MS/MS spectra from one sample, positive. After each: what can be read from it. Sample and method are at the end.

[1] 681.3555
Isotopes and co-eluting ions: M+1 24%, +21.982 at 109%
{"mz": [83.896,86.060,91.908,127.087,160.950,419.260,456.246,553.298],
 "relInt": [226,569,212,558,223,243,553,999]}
Ion C30H49N8O10+, likely [M+H]+ of C30H48N8O10; structure open. This ion alone may not settle the call. (p = 0.79). Eluted at 8.7 min. Energy setting: 50.
Assigned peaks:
- m/z 553.298 C25H41N6O8+
- m/z 419.260 C17H35N6O6+
- m/z 127.087 C6H11N2O+
- m/z 86.060 C4H8NO+

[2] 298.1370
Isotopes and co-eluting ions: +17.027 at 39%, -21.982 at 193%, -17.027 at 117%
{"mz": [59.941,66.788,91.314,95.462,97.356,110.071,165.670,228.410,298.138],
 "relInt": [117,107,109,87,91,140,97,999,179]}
Ion formula C11H21N3NaO5+; adduct and structure open. This scan alone may not settle the call. Much of the strong signal is not assigned to this ion. Eluted at 8.7 min. Energy setting: 50.

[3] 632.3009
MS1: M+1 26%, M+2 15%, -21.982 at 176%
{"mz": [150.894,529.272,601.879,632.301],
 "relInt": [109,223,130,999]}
Ion formula C27H43N7NaO9+; adduct and structure open. This ion alone may not settle the call. Eluted at 8.7 min. Energy setting: 50.

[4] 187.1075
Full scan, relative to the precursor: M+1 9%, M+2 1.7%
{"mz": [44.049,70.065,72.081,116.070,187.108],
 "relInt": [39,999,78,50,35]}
[M+H]+ of C8H14N2O3; a weak lead is Alanyl-proline, CC(N)C(=O)N1CCCC1C(=O)O or something close to it. Likely class: Carboxylic acids and derivatives. (p = 0.63). Eluted at 8.8 min. Energy setting: 50.
Assigned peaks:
- m/z 187.108 precursor
- m/z 116.070 C5H10NO2+ loss of C3H5NO
- m/z 72.081 C4H10N+
- m/z 70.065 C4H8N+
Possible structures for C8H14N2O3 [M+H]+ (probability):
- 0.63 Alanyl-proline, CC(N)C(=O)N1CCCC1C(=O)O
- 0.37 other

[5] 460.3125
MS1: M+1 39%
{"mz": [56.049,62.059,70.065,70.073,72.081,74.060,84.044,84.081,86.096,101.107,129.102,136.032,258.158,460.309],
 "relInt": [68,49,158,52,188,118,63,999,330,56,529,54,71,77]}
Ion C21H42N5O6+, likely [M+H]+ of C21H41N5O6; structure open. (p = 0.89). Eluted at 8.8 min. Energy setting: 50.
Assigned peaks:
- m/z 460.309 precursor
- m/z 129.102 C6H13N2O+
- m/z 101.107 C5H13N2+
- m/z 86.096 C5H12N+
- m/z 84.081 C5H10N+
- m/z 84.044 C4H6NO+
- m/z 74.060 C3H8NO+
- m/z 72.081 C4H10N+
- m/z 70.065 C4H8N+
- m/z 62.059 C2H8NO+
- m/z 56.049 C3H6N+
Possible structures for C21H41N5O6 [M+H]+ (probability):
- 0.08 CC(C)CC(NC(=O)C(NC(=O)C(N)CCCCN)C(C)C)C(=O)NC(C(=O)O)C(C)O (in silico)
- 0.03 CCC(C)C(NC(=O)C(NC(=O)C(N)CCCCN)C(C)C)C(=O)NC(C(=O)O)C(C)O (in silico)
- 0.89 other

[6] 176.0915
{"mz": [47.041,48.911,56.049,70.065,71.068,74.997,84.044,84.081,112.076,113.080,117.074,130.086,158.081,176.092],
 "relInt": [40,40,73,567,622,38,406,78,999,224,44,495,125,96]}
Tentatively 2-(ethylamino)pentanedioic acid, CCNC(CCC(=O)O)C(=O)O (C7H13NO4, [M+H]+). Likely class: Carboxylic acids and derivatives. (p = 0.51). Eluted at 8.9 min. Energy setting: 50.
Assigned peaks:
- m/z 176.092 precursor
- m/z 158.081 C7H12NO3+ loss of H2O
- m/z 130.086 C6H12NO2+ loss of CH2O2
- m/z 112.076 C6H10NO+ loss of CH2O2 + H2O
- m/z 84.081 C5H10N+ loss of C2H4O4
- m/z 84.044 C4H6NO+ loss of C3H8O3
- m/z 70.065 C4H8N+
- m/z 56.049 C3H6N+
Possible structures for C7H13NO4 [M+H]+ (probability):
- 0.51 2-(ethylamino)pentanedioic acid, CCNC(CCC(=O)O)C(=O)O
- 0.49 other

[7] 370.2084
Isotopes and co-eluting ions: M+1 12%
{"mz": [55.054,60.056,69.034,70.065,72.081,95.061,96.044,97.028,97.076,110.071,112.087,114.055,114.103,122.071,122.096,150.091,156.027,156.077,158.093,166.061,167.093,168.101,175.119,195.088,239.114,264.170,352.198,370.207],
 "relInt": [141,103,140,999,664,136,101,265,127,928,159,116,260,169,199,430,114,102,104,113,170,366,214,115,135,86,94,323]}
Tentative composition C16H28N5O5+. (p = 0.61). Eluted at 8.9 min. Energy setting: 50.
Assigned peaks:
- m/z 370.207 precursor
- m/z 352.198 C16H26N5O4+ loss of H2O
- m/z 264.170 C14H22N3O2+
- m/z 239.114 C10H15N4O3+
- m/z 175.119 C6H15N4O2+
- m/z 168.101 C9H14NO2+
- m/z 167.093 C7H11N4O+
- m/z 166.061 C7H8N3O2+
- m/z 158.093 C6H12N3O2+
- m/z 156.077 C6H10N3O2+
- m/z 150.091 C9H12NO+
- m/z 122.096 C8H12N+
- m/z 122.071 C6H8N3+
- m/z 114.103 C5H12N3+
- m/z 114.055 C5H8NO2+
- m/z 112.087 C5H10N3+
- m/z 110.071 C5H8N3+
- m/z 97.076 C5H9N2+
- m/z 97.028 C5H5O2+
- m/z 96.044 C5H6NO+
- m/z 95.061 C5H7N2+
- m/z 72.081 C4H10N+
- m/z 70.065 C4H8N+
- m/z 69.034 C4H5O+
- m/z 55.054 C4H7+

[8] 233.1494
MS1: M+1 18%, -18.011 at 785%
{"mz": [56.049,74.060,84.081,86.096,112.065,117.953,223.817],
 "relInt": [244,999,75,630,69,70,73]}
Ion C10H21N2O4+, likely [M+H]+ of C10H20N2O4; structure open. Likely class: Carboxylic acids and derivatives. (p = 0.94). Eluted at 8.9 min. Energy setting: 50.
Assigned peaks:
- m/z 86.096 C5H12N+
- m/z 84.081 C5H10N+
- m/z 74.060 C3H8NO+
- m/z 56.049 C3H6N+
Possible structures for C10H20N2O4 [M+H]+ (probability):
- 0.30 Threonylleucine, CC(C)CC(NC(=O)C(N)C(C)O)C(=O)O
- 0.10 Thr-Ile, CCC(C)C(NC(=O)C(N)C(C)O)C(=O)O
- 0.60 other

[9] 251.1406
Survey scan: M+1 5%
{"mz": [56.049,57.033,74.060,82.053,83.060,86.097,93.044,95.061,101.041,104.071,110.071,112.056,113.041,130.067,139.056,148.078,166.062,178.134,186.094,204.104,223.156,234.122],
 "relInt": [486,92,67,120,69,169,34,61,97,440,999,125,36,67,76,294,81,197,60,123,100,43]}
Fragments with one fitting formula: 104.071 C4H10NO2+, 95.061 C5H7N2+, 86.097 C5H12N+, 83.060 C4H7N2+, 74.060 C3H8NO+, 57.033 C3H5O+, 56.049 C3H6N+. Often a marker: 86.097 (leucine or isoleucine immonium); isomers are possible. No formula scored well. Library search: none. Eluted at 8.9 min. Energy setting: 50.

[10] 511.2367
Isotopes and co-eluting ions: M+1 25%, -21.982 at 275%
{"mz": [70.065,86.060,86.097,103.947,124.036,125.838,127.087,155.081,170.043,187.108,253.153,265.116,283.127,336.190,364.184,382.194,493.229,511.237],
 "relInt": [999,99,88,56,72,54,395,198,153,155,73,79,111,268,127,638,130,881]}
Ion C21H36N4NaO9+, likely [M+Na]+ of C21H36N4O9; structure open. (p = 0.78). Eluted at 8.9 min. Energy setting: 50.
Assigned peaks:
- m/z 511.237 precursor
- m/z 382.194 C16H29N3NaO6+
- m/z 364.184 C16H27N3NaO5+
- m/z 283.127 C11H20N2NaO5+
- m/z 265.116 C11H18N2NaO4+
- m/z 187.108 C8H15N2O3+
- m/z 170.043 C5H9NNaO4+
- m/z 155.081 C7H11N2O2+
- m/z 127.087 C6H11N2O+
- m/z 124.036 C4H7NNaO2+
- m/z 86.097 C5H12N+
- m/z 86.060 C4H8NO+
- m/z 70.065 C4H8N+

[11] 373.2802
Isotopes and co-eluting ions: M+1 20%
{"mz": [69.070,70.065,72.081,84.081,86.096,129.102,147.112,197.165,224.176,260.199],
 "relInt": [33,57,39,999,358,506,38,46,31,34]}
[M+H]+ of C18H36N4O4; a weak lead is Leu-Lys-Leu, CC(C)CC(N)C(=O)NC(CCCCN)C(=O)NC(CC(C)C)C(=O)O or something close to it. (p = 0.53). Eluted at 9.0 min. Energy setting: 50.
Assigned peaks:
- m/z 197.165 C11H21N2O+
- m/z 129.102 C6H13N2O+
- m/z 86.096 C5H12N+
- m/z 84.081 C5H10N+
- m/z 70.065 C4H8N+

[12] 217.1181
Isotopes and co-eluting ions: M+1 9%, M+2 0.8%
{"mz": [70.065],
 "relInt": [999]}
Ion C9H17N2O4+, likely [M+H]+ of C9H16N2O4; structure open. Likely class: Carboxylic acids and derivatives. This scan alone may not settle the call. (p = 0.93). Eluted at 9.0 min. Energy setting: 50.
Assigned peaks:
- m/z 70.065 C4H8N+
Possible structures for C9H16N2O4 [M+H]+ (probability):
- 0.40 prolylthreonine, CC(O)C(NC(=O)C1CCCN1)C(=O)O
- 0.60 other

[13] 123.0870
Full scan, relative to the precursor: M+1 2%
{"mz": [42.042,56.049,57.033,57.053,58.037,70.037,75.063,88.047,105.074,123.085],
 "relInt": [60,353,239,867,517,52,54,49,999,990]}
No formula scored well. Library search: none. Eluted at 9.0 min. Energy setting: 50.

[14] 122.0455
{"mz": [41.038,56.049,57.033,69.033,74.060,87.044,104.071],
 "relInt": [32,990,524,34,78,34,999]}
Fragments with one fitting formula: 74.060 C3H8NO+, 57.033 C3H5O+, 56.049 C3H6N+. No formula scored well. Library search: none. The spectrum may be mixed. Eluted at 9.0 min. Energy setting: 50.

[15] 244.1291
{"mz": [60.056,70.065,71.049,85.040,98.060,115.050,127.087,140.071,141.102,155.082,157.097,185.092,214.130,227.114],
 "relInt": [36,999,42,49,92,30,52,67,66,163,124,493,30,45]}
Tentative composition C10H18N3O4+. (p = 0.70) The spectrum may be mixed. Eluted at 9.0 min. Energy setting: 50.
Assigned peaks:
- m/z 185.092 C8H13N2O3+ loss of C2H5NO
- m/z 157.097 C7H13N2O2+ loss of C3H5NO2
- m/z 155.082 C7H11N2O2+ loss of C3H7NO2
- m/z 141.102 C7H13N2O+
- m/z 140.071 C7H10NO2+
- m/z 127.087 C6H11N2O+
- m/z 98.060 C5H8NO+
- m/z 85.040 C3H5N2O+
- m/z 71.049 C4H7O+
- m/z 70.065 C4H8N+

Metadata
MS platform: Thermo Orbitrap Exploris 240
Run type: pooled QC
Sample: material: Bacterial cells
Data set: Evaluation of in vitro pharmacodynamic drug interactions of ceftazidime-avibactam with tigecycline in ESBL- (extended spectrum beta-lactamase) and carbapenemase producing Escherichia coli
